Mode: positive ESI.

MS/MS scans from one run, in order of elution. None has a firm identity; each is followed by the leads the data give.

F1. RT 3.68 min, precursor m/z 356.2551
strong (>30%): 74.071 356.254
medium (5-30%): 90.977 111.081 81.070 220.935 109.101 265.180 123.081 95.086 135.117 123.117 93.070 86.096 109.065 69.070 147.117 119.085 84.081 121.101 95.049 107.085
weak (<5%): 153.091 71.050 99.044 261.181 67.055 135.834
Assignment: Ion formula probably C18H34N3O4+. A better scan would help confirm this. Confidence 0.58.
Peak formulas, by exact mass: m/z 67.055 C5H7+; m/z 69.070 C5H9+; m/z 71.050 C4H7O+; m/z 81.070 C6H9+; m/z 84.081 C5H10N+; m/z 86.096 C5H12N+; m/z 93.070 C7H9+; m/z 95.049 C6H7O+; m/z 95.086 C7H11+; m/z 99.044 C5H7O2+; m/z 107.085 C8H11+; m/z 109.065 C7H9O+; m/z 109.101 C8H13+; m/z 111.081 C7H11O+; m/z 119.085 C9H11+; m/z 121.101 C9H13+; m/z 123.081 C8H11O+; m/z 123.117 C9H15+; m/z 135.117 C10H15+; m/z 147.117 C11H15+; m/z 153.091 C9H13O2+; m/z 261.181 C12H25N2O4+ (loss of C6H9N); m/z 265.180 C16H25O3+ (loss of C2H9N3O); m/z 356.254 C18H34N3O4+ precursor

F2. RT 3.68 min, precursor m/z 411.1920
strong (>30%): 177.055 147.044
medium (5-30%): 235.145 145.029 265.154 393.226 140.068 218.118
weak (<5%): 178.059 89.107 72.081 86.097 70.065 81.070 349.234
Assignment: [M+H]+ of C23H26N2O5; best candidate, uncertain: COc1cc(C=CC(=O)NCCCCNC(=O)C=Cc2ccc(O)cc2)ccc1O. Class: Cinnamic acids and derivatives. Confidence 0.69.
Structure candidates for C23H26N2O5 [M+H]+, most likely first: 0.69 COc1cc(C=CC(=O)NCCCCNC(=O)C=Cc2ccc(O)cc2)ccc1O; 0.04 Coumaroyl feruloylputrescine, COc1cc(C=CC(=O)N(CCCCN)C(=O)C=Cc2ccc(O)cc2)ccc1O; 0.27 none of these
Peak formulas, by exact mass: m/z 72.081 C4H10N+; m/z 89.107 C4H13N2+; m/z 145.029 C9H5O2+; m/z 147.044 C9H7O2+; m/z 177.055 C10H9O3+; m/z 218.118 C13H16NO2+; m/z 235.145 C13H19N2O2+; m/z 265.154 C14H21N2O3+

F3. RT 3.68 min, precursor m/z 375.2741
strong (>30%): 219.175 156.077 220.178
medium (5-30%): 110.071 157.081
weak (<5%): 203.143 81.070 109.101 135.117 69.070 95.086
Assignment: Ion formula probably C20H39O6+. A better scan would help confirm this. Some main peaks are unassigned, so the spectrum may be mixed.

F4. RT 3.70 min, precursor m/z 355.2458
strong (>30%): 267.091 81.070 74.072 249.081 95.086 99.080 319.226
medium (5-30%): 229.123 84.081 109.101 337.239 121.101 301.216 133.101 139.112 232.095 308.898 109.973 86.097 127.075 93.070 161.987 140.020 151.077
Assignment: Mass differences fit 2 H2O to 319.226. Small ions: 139.112 C9H15O+, 133.101 C10H13+, 121.101 C9H13+, 109.101 C8H13+, 99.080 C6H11O+, 95.086 C7H11+, 93.070 C7H9+, 86.097 C5H12N+, 84.081 C5H10N+, 81.070 C6H9+, 74.072 C2H8N3+. Commonly read as 86.097 (leucine or isoleucine immonium), 84.081 (lysine or pipecolate immonium), though other structures fit.

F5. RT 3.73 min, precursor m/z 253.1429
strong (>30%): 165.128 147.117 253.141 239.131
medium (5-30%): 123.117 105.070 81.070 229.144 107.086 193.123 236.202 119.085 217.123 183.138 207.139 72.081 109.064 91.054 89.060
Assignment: Mass differences fit C2H4O2 to 193.123, C6H10O4 to 107.086. Small ions: 165.128 C11H17O+, 147.117 C11H15+, 123.117 C9H15+, 119.085 C9H11+, 107.086 C8H11+, 105.070 C8H9+, 91.054 C7H7+, 89.060 C4H9O2+, 81.070 C6H9+, 72.081 C4H10N+.

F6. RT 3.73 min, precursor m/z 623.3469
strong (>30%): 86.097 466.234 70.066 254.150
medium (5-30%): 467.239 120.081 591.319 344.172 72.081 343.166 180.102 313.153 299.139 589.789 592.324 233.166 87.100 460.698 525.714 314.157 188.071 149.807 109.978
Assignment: Ion formula probably C34H47N4O7+. A better scan would help confirm this. Confidence 0.69.
Peak formulas, by exact mass: m/z 70.066 C4H8N+; m/z 72.081 C4H10N+; m/z 86.097 C5H12N+; m/z 120.081 C8H10N+; m/z 180.102 C10H14NO2+; m/z 188.071 C11H10NO2+; m/z 254.150 C12H20N3O3+; m/z 299.139 C17H19N2O3+; m/z 313.153 C15H23NO6+•; m/z 343.166 C19H23N2O4+; m/z 344.172 C16H26NO7+; m/z 466.234 C26H32N3O5+; m/z 591.319 C33H43N4O6+ (loss of CH4O)

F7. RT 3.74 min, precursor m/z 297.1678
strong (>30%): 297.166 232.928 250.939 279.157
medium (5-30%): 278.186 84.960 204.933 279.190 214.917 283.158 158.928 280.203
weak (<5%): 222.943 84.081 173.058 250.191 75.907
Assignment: Reads as inorganic or metal-containing ion. Confidence 0.80.

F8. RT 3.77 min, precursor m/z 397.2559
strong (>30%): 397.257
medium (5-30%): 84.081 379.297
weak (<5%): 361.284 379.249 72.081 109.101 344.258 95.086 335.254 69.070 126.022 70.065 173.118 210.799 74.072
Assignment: Small ions: 173.118 C9H17O3+, 109.101 C8H13+, 95.086 C7H11+, 84.081 C5H10N+, 74.072 C2H8N3+, 72.081 C4H10N+, 70.065 C4H8N+, 69.070 C5H9+. Commonly read as 84.081 (lysine or pipecolate immonium), though other structures fit.

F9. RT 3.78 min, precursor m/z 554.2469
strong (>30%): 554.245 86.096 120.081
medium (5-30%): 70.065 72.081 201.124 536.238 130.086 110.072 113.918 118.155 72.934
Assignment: Mass differences fit H2O to 536.238. Small ions: 130.086 C6H12NO2+, 120.081 C8H10N+, 110.072 C5H8N3+, 86.096 C5H12N+, 72.081 C4H10N+, 70.065 C4H8N+. Commonly read as 120.081 (phenylalanine immonium), 86.096 (leucine or isoleucine immonium), 70.065 (proline immonium), though other structures fit. Formula candidates: C27H37N3NaO8+ (84% of fragment height).

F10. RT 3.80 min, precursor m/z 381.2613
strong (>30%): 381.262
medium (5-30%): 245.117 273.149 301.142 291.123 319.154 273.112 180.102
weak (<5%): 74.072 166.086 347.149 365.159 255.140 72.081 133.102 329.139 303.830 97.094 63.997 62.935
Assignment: Composition C20H38NaO5+; not identified further. This ion alone may not settle the call.

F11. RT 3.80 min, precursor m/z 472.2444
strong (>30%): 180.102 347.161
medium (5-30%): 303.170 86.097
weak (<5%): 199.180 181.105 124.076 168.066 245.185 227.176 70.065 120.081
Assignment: Ion formula probably C25H34N3O6+. This ion alone may not settle the call. Confidence 0.71.
Peak formulas, by exact mass: m/z 86.097 C5H12N+; m/z 180.102 C10H14NO2+; m/z 303.170 C17H23N2O3+; m/z 347.161 C18H23N2O5+

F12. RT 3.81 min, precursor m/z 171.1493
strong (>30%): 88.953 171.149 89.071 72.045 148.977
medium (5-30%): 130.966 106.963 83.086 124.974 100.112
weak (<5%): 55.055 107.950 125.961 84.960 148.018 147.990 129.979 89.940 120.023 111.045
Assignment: Ion C9H19N2O+, likely [M+H]+ of C9H18N2O; structure open.

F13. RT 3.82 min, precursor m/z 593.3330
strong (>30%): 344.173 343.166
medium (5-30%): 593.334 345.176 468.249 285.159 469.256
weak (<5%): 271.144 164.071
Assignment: Ion C33H45N4O6+, likely [M+H]+ of C33H44N4O6; structure open. Class: Tetrapyrroles and derivatives. Confidence 0.74.
Structure candidates for C33H44N4O6 [M+H]+, most likely first: 0.16 CCC1=C(C)C(Cc2[nH]c(C=C3N=C(CC4NC(=O)C(C)C4CC)C(C)=C3CCC(=O)O)c(CCC(=O)O)c2C)NC1=O (in silico); 0.84 none of these
Peak formulas, by exact mass: m/z 285.159 C17H21N2O2+; m/z 343.166 C19H23N2O4+; m/z 344.173 C19H24N2O4+•; m/z 468.249 C26H34N3O5+; m/z 593.334 C33H45N4O6+ precursor

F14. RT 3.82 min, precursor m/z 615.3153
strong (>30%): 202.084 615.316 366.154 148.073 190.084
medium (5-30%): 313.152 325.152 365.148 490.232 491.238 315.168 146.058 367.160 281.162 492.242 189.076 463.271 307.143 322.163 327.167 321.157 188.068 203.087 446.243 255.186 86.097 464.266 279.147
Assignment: [M+Na]+ of C33H44N4O6; best candidate, uncertain: Urobilinogen, CCC1=C(C)C(Cc2[nH]c(Cc3[nH]c(CC4NC(=O)C(C)=C4CC)c(C)c3CCC(=O)O)c(CCC(=O)O)c2C)NC1=O. Class: Tetrapyrroles and derivatives. Confidence 0.64.
Structure candidates for C33H44N4O6 [M+Na]+, most likely first: 0.64 Urobilinogen, CCC1=C(C)C(Cc2[nH]c(Cc3[nH]c(CC4NC(=O)C(C)=C4CC)c(C)c3CCC(=O)O)c(CCC(=O)O)c2C)NC1=O; 0.04 CCC1=C(C)C(Cc2[nH]c(Cc3[nH]c(CC4NC(=O)C(CC)=C4C)c(C)c3CCC(=O)O)c(CCC(=O)O)c2C)NC1=O; 0.32 none of these
Peak formulas, by exact mass: m/z 86.097 C5H12N+; m/z 146.058 C7H9NNaO+; m/z 148.073 C7H11NNaO+; m/z 188.068 C9H11NNaO2+; m/z 189.076 C8H13O5+; m/z 190.084 C9H13NNaO2+; m/z 202.084 C10H13NNaO2+; m/z 255.186 C17H23N2+; m/z 279.147 C16H20N2NaO+; m/z 307.143 C17H20N2NaO2+; m/z 315.168 C16H24N2NaO3+; m/z 322.163 C15H25NNaO5+; m/z 365.148 C19H22N2NaO4+; m/z 464.266 C29H35N3NaO+; m/z 490.232 C26H33N3NaO5+; m/z 491.238 C26H34N3NaO5+•; m/z 615.316 C33H44N4NaO6+ precursor

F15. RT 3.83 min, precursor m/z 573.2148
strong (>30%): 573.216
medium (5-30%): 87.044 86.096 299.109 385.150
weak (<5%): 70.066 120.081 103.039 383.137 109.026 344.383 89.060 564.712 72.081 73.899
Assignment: Small ions: 120.081 C8H10N+, 103.039 C4H7O3+, 89.060 C4H9O2+, 87.044 C4H7O2+, 86.096 C5H12N+, 72.081 C4H10N+, 70.066 C4H8N+. Commonly read as 120.081 (phenylalanine immonium), 86.096 (leucine or isoleucine immonium), 70.066 (proline immonium), though other structures fit.
